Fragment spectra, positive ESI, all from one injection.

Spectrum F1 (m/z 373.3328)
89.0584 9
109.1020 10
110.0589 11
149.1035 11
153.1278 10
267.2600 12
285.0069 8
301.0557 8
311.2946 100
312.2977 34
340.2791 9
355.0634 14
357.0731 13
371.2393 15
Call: Best ion formula, uncertain: C22H45O4+. tR 8.2 min.
Structure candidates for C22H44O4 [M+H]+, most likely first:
- 2-(2-hydroxyethoxy)ethyl octadecanoate, CCCCCCCCCCCCCCCCCC(=O)OCCOCCO (0.38)
- 2-(2-hydroxyethoxy)ethyl 16-methylheptadecanoate, CC(C)CCCCCCCCCCCCCCC(=O)OCCOCCO (0.10)
- not listed (0.52)
Assigned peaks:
- 109.1020 C8H13+
- 153.1278 C10H17O+
- 311.2946 C20H39O2+

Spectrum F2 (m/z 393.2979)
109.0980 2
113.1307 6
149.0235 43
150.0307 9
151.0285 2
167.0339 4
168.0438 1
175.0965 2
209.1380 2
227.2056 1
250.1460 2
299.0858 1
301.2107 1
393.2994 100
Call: Ion C22H42NaO4+, likely [M+Na]+ of C22H42O4; structure open. tR 8.3 min.

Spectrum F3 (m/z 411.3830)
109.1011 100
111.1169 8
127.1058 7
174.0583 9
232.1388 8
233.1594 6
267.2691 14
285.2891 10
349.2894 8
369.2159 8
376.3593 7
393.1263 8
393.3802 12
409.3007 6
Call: Best ion formula, uncertain: C26H51O3+. tR 8.4 min.
Structure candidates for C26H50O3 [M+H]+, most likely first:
- 4-(oxolan-2-yl)butan-2-yl octadecanoate, CCCCCCCCCCCCCCCCCC(=O)OC(C)CCC1CCCO1 (0.09)
- 6-(oxiran-2-yl)hexyl octadecanoate, CCCCCCCCCCCCCCCCCC(=O)OCCCCCCC1CO1 (0.05)
- not listed (0.86)
Assigned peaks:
- 109.1011 C8H13+
- 111.1169 C8H15+
- 267.2691 C18H35O+

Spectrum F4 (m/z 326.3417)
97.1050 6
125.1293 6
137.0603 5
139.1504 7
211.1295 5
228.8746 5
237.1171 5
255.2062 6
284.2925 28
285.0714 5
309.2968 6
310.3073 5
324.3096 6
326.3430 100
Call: Best ion formula, uncertain: C21H44NO+. tR 8.4 min.

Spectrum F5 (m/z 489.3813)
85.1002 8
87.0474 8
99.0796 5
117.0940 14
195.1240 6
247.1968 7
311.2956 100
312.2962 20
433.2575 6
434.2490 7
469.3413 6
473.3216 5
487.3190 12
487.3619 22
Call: The ion is C27H53O7+. This scan alone may not settle the call. tR 8.5 min.
Assigned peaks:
- 85.1002 C6H13+
- 99.0796 C6H11O+
- 311.2956 C20H39O2+

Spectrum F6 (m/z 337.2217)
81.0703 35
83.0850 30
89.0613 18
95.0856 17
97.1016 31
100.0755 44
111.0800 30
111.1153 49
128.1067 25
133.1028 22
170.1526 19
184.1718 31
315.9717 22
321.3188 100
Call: By mass alone: 97.1016 C7H13+, 95.0856 C7H11+, 83.0850 C6H11+, 81.0703 C6H9+. No formula scored well. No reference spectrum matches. tR 8.5 min.

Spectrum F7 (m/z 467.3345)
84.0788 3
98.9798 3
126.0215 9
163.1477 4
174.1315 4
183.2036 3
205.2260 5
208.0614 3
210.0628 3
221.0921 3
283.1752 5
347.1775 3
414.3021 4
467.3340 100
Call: Best ion formula, uncertain: C27H47O6+. This scan alone may not settle the call. tR 8.5 min.

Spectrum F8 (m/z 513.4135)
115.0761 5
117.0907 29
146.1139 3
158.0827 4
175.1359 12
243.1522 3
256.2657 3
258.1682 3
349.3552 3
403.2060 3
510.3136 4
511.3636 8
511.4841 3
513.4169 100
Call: By mass alone: 115.0761 C6H11O2+. No formula scored well. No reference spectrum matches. tR 8.5 min.

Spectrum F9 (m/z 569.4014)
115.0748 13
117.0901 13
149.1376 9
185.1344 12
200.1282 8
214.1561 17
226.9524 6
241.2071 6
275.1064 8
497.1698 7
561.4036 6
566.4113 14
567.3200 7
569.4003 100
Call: Best ion formula, uncertain: C30H58NaO8+. This scan alone may not settle the call. tR 8.5 min.

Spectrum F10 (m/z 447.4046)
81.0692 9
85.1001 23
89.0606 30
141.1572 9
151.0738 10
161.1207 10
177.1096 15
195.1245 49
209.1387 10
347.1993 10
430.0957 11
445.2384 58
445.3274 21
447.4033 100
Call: The ion is C26H55O5+. This scan alone may not settle the call. tR 8.5 min.

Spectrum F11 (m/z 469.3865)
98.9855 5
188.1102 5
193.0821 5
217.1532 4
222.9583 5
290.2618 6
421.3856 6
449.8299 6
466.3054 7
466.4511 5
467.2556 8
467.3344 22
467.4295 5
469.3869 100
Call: Best ion formula, uncertain: C26H54NaO5+. This ion alone may not settle the call. tR 8.5 min.

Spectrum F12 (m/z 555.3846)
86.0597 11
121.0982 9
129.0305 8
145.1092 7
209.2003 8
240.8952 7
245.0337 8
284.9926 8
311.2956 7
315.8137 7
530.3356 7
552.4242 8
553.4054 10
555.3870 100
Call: Best ion formula, uncertain: C29H56NaO8+. This ion alone may not settle the call. tR 8.5 min.

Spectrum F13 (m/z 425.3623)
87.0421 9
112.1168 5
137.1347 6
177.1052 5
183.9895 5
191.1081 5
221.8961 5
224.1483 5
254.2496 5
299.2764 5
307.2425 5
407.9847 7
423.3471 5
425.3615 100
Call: Best ion formula, uncertain: C26H49O4+. This scan alone may not settle the call. tR 8.6 min.

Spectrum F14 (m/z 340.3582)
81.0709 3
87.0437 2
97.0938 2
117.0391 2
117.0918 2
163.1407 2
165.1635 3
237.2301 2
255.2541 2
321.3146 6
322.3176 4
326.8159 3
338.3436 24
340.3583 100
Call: Best ion formula, uncertain: C22H46NO+. This scan alone may not settle the call. tR 8.6 min.

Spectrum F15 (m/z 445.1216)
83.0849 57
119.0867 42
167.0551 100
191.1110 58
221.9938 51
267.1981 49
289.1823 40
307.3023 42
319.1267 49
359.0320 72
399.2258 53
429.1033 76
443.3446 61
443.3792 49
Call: Best ion formula, uncertain: C20H26KN2O5S+. This scan alone may not settle the call. tR 8.6 min.

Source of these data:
Organism: Homo sapiens
Instrument: maXis
Study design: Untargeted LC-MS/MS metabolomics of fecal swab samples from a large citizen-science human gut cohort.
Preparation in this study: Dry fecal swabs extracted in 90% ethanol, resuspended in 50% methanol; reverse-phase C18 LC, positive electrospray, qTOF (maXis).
Material: feces
Clinical group: healthy
Extract: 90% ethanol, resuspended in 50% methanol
Study: AmericanGut3K dataset
